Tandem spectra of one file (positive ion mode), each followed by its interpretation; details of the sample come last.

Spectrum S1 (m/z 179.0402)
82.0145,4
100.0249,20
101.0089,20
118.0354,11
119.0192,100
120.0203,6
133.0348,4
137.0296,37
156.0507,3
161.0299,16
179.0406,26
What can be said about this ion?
Losses from the precursor: H2O to 161.0299, C2H2O to 137.0296, C2H4O2 to 119.0192. Formula: undetermined. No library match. Energy setting: 27.5.

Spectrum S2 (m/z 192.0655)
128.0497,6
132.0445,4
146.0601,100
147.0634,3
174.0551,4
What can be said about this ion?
Likely (2-oxo-2,3-dihydro-1H-indol-3-yl)acetic acid, O=C(O)CC1C(O)=Nc2ccccc21 (C10H9NO3, [M+H]+). (p = 0.86). Energy setting: 27.5.
Fragment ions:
146.0601: C9H8NO+ (loss of CH2O2)
128.0497: C9H6N+ (loss of CH2O2 + H2O)
Candidates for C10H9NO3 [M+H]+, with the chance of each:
0.86 (2-oxo-2,3-dihydro-1H-indol-3-yl)acetic acid, O=C(O)CC1C(O)=Nc2ccccc21
0.14 not listed

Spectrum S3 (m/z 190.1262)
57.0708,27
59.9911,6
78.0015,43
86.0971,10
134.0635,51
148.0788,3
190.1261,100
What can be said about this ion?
C9H20NOS+; most likely C9H19NOS as [M+H]+. No structure assigned. (p = 0.86). Energy setting: 27.5.
Fragment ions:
190.1261: C9H20NOS+ (precursor)
148.0788: C6H14NOS+ (loss of C3H6)
134.0635: C5H12NOS+ (loss of C4H8)
86.0971: C5H12N+ (loss of C4H8OS)
78.0015: CH4NOS+ (loss of C8H16)
59.9911: CH2NS+ (loss of C8H18O)
57.0708: C4H9+ (loss of C5H11NOS)

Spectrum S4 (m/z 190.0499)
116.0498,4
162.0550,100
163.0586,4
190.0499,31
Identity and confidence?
[M+H]+ of C10H7NO3; best candidate, uncertain: Kynurenic acid, O=C(O)c1cc(=O)c2ccccc2[nH]1. (p = 0.65). Energy setting: 27.5.
Fragment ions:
190.0499: C10H8NO3+ (precursor)
162.0550: C9H8NO2+ (loss of CO)
Candidates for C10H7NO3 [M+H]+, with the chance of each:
0.65 Kynurenic acid, O=C(O)c1cc(=O)c2ccccc2[nH]1
0.05 8-hydroxy-2-quinolinecarboxylic acid, O=C(O)c1ccc2cccc(O)c2n1
0.30 not listed

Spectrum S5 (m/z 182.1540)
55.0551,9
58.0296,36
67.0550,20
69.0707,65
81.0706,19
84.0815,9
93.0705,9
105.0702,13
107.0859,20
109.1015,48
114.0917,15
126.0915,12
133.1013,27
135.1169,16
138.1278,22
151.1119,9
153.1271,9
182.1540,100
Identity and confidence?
C11H20NO+; most likely C11H19NO as [M+H]+. No structure assigned. (p = 0.84). Energy setting: 27.5.
Fragment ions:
182.1540: C11H20NO+ (precursor)
153.1271: C10H17O+ (loss of CH3N)
151.1119: C10H15O+ (loss of CH5N)
138.1278: C9H16N+ (loss of C2H4O)
135.1169: C10H15+ (loss of CH5NO)
133.1013: C10H13+ (loss of CH7NO)
126.0915: C7H12NO+ (loss of C4H8)
114.0917: C6H12NO+ (loss of C5H8)
109.1015: C8H13+ (loss of C3H7NO)
107.0859: C8H11+ (loss of C3H9NO)
105.0702: C8H9+ (loss of C3H11NO)
93.0705: C7H9+ (loss of C4H11NO)
84.0815: C5H10N+ (loss of C6H10O)
81.0706: C6H9+ (loss of C5H11NO)
69.0707: C5H9+ (loss of C6H11NO)
67.0550: C5H7+ (loss of C6H13NO)
58.0296: C2H4NO+ (loss of C9H16)
55.0551: C4H7+ (loss of C7H13NO)

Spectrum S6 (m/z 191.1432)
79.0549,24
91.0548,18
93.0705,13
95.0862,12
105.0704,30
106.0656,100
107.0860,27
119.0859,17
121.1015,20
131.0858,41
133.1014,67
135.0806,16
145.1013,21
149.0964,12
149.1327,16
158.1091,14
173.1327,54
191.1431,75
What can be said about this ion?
Composition C13H19O+; not identified further. (p = 1.00). Energy setting: 27.5.
Fragment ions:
191.1431: C13H19O+ (precursor)
173.1327: C13H17+ (loss of H2O)
158.1091: C12H14+•
149.1327: C11H17+ (loss of C2H2O)
149.0964: C10H13O+ (loss of C3H6)
145.1013: C11H13+ (loss of C2H6O)
135.0806: C9H11O+ (loss of C4H8)
133.1014: C10H13+ (loss of C3H6O)
131.0858: C10H11+ (loss of C3H8O)
121.1015: C9H13+ (loss of C4H6O)
119.0859: C9H11+ (loss of C4H8O)
107.0860: C8H11+ (loss of C5H8O)
105.0704: C8H9+ (loss of C5H10O)
95.0862: C7H11+ (loss of C6H8O)
93.0705: C7H9+ (loss of C6H10O)
91.0548: C7H7+ (loss of C6H12O)
79.0549: C6H7+ (loss of C7H12O)

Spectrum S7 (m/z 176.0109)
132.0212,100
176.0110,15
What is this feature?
Losses from the precursor: CO2 to 132.0212. Formula candidates: C6H7ClNO3+ (63% of fragment height). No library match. Energy setting: 27.5.

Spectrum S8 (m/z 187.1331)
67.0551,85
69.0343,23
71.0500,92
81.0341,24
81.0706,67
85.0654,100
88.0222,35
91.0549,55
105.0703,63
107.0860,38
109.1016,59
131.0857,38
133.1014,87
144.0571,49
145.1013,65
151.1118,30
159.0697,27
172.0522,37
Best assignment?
C10H19O3+; most likely C10H18O3 as [M+H]+. No structure assigned. (p = 0.80). Energy setting: 27.5.
Fragment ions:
151.1118: C10H15O+ (loss of 2 H2O)
133.1014: C10H13+ (loss of 3 H2O)
109.1016: C8H13+ (loss of C2H6O3)
107.0860: C8H11+ (loss of C2H8O3)
105.0703: C8H9+ (loss of C2H10O3)
91.0549: C7H7+ (loss of C3H12O3)
85.0654: C5H9O+ (loss of C5H10O2)
81.0706: C6H9+ (loss of C4H10O3)
81.0341: C5H5O+ (loss of C5H14O2)
71.0500: C4H7O+ (loss of C6H12O2)
69.0343: C4H5O+ (loss of C6H14O2)
67.0551: C5H7+ (loss of C5H12O3)

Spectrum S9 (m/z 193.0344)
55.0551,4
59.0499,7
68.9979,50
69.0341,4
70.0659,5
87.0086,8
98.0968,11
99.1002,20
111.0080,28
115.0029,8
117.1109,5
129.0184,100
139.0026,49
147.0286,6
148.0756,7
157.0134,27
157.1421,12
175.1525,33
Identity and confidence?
[M+H]+ of C6H8O7; best candidate, uncertain: Citric acid, O=C(O)CC(O)(CC(=O)O)C(=O)O. The call may need more than this one scan. (p = 0.62). Energy setting: 27.5.
Fragment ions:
157.0134: C6H5O5+ (loss of 2 H2O)
147.0286: C5H7O5+ (loss of CH2O2)
129.0184: C5H5O4+ (loss of CH2O2 + H2O)
115.0029: C4H3O4+ (loss of C2H6O3)
111.0080: C5H3O3+ (loss of CH6O4)
87.0086: C3H3O3+ (loss of C3H6O4)
69.0341: C4H5O+ (loss of C2H4O6)
68.9979: C3HO2+ (loss of C3H8O5)
59.0499: C3H7O+ (loss of C3H2O6)
Candidates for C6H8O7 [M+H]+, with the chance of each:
0.62 Citric acid, O=C(O)CC(O)(CC(=O)O)C(=O)O
0.38 not listed

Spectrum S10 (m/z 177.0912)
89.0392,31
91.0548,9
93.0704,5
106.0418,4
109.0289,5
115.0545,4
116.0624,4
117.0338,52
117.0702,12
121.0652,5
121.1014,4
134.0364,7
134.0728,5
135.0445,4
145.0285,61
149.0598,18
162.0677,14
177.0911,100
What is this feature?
Composition C11H13O2+; not identified further. (p = 1.00). Energy setting: 27.5.
Fragment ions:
177.0911: C11H13O2+ (precursor)
162.0677: C10H10O2+•
149.0598: C9H9O2+ (loss of C2H4)
135.0445: C8H7O2+ (loss of C3H6)
134.0364: C8H6O2+•
121.1014: C9H13+ (loss of C2O2)
121.0652: C8H9O+ (loss of C3H4O)
117.0702: C9H9+ (loss of C2H4O2)
117.0338: C8H5O+ (loss of C3H8O)
115.0545: C9H7+ (loss of C2H6O2)
109.0289: C6H5O2+ (loss of C5H8)
93.0704: C7H9+ (loss of C4H4O2)
91.0548: C7H7+ (loss of C4H6O2)
89.0392: C7H5+ (loss of C4H8O2)
Candidates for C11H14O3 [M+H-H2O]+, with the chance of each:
0.11 Methoxyeugenol, C=CCc1cc(OC)c(O)c(OC)c1
0.89 not listed

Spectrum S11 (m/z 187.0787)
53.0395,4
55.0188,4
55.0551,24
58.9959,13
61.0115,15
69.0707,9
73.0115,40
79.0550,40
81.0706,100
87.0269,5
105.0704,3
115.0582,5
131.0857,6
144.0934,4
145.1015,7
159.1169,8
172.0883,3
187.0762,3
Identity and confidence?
Tentative composition C9H15O2S+. (p = 0.69). Energy setting: 27.5.
Fragment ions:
115.0582: C6H11S+ (loss of C3H4O2)
87.0269: C4H7S+ (loss of C5H8O2)
81.0706: C6H9+ (loss of C3H6O2S)
79.0550: C6H7+ (loss of C3H8O2S)
73.0115: C3H5S+ (loss of C6H10O2)
69.0707: C5H9+ (loss of C4H6O2S)
61.0115: C2H5S+ (loss of C7H10O2)
58.9959: C2H3S+ (loss of C7H12O2)
55.0551: C4H7+ (loss of C5H8O2S)

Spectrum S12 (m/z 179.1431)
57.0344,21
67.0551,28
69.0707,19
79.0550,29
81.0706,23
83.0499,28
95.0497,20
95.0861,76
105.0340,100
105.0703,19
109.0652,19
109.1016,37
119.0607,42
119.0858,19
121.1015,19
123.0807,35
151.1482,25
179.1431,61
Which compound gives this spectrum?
C12H19O+; most likely C12H18O as [M+H]+. No structure assigned. (p = 0.84). Energy setting: 27.5.
Fragment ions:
179.1431: C12H19O+ (precursor)
151.1482: C11H19+ (loss of CO)
123.0807: C8H11O+ (loss of C4H8)
121.1015: C9H13+ (loss of C3H6O)
119.0858: C9H11+ (loss of C3H8O)
109.1016: C8H13+ (loss of C4H6O)
109.0652: C7H9O+ (loss of C5H10)
105.0703: C8H9+ (loss of C4H10O)
95.0861: C7H11+ (loss of C5H8O)
95.0497: C6H7O+ (loss of C6H12)
83.0499: C5H7O+ (loss of C7H12)
81.0706: C6H9+ (loss of C6H10O)
79.0550: C6H7+ (loss of C6H12O)
69.0707: C5H9+ (loss of C7H10O)
67.0551: C5H7+ (loss of C7H12O)
57.0344: C3H5O+ (loss of C9H14)

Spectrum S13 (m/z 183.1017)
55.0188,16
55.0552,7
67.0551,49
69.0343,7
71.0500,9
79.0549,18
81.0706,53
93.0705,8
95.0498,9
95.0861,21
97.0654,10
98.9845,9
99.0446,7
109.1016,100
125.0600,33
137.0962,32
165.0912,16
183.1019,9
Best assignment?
C10H15O3+; most likely C10H14O3 as [M+H]+. No structure assigned. (p = 0.75). Energy setting: 27.5.
Fragment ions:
183.1019: C10H15O3+ (precursor)
165.0912: C10H13O2+ (loss of H2O)
137.0962: C9H13O+ (loss of CH2O2)
125.0600: C7H9O2+ (loss of C3H6O)
109.1016: C8H13+ (loss of C2H2O3)
99.0446: C5H7O2+ (loss of C5H8O)
97.0654: C6H9O+ (loss of C4H6O2)
95.0861: C7H11+ (loss of C3H4O3)
95.0498: C6H7O+ (loss of C4H8O2)
93.0705: C7H9+ (loss of C3H6O3)
81.0706: C6H9+ (loss of C4H6O3)
79.0549: C6H7+ (loss of C4H8O3)
71.0500: C4H7O+ (loss of C6H8O2)
69.0343: C4H5O+ (loss of C6H10O2)
67.0551: C5H7+ (loss of C5H8O3)
55.0552: C4H7+ (loss of C6H8O3)
55.0188: C3H3O+ (loss of C7H12O2)

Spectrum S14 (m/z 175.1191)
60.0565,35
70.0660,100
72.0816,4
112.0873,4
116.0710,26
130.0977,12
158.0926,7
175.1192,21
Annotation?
[M+H]+ of C6H14N4O2; best candidate, uncertain: Arginine, NC(N)=NCCCC(N)C(=O)O. (p = 0.69). Energy setting: 27.5.
Fragment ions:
175.1192: C6H15N4O2+ (precursor)
158.0926: C6H12N3O2+ (loss of NH3)
130.0977: C5H12N3O+ (loss of CH3NO)
116.0710: C5H10NO2+ (loss of CH5N3)
112.0873: C5H10N3+ (loss of CH5NO2)
70.0660: C4H8N+ (loss of C2H7N3O2)
Candidates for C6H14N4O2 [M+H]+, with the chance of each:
0.69 Arginine, NC(N)=NCCCC(N)C(=O)O
0.31 not listed

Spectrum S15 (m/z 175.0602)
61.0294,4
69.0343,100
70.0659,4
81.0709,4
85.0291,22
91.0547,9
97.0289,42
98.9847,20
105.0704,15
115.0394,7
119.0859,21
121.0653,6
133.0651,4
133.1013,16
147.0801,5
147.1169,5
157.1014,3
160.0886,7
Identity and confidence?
Tentative composition C7H11O5+. The call may need more than this one scan. (p = 0.84). Energy setting: 27.5.
Fragment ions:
115.0394: C5H7O3+ (loss of C2H4O2)
97.0289: C5H5O2+ (loss of C2H6O3)
85.0291: C4H5O2+ (loss of C3H6O3)
69.0343: C4H5O+ (loss of C3H6O4)
Candidates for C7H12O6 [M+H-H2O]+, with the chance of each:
0.17 CC(=O)OC1C(CO)OC(O)C1O
0.14 CC(=O)OC1C(O)OC(CO)C1O
0.04 CC(=O)OC1OC(CO)C(O)C1O
0.65 not listed

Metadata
Source given for the study: Persicaria chinensis
Acquired on: Q Exactive
Dataset: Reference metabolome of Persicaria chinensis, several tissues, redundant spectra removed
